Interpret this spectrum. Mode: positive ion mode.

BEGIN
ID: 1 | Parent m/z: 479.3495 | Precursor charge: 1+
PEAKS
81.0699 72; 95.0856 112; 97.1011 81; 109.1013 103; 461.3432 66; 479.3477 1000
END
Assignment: Likely formula C30H48O3 ([M+Na]+, ion C30H48NaO3+). This ion alone may not settle the call. (p = 0.74). Observed at 10.1 min.
Peak assignments: 479.3477 C30H48NaO3+ precursor; 109.1013 C8H13+; 97.1011 C7H13+; 95.0856 C7H11+; 81.0699 C6H9+

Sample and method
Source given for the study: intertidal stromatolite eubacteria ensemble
Acquired on: Q Exactive
Preparation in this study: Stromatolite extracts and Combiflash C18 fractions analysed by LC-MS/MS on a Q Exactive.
Sample: setting: intertidal pool
Study: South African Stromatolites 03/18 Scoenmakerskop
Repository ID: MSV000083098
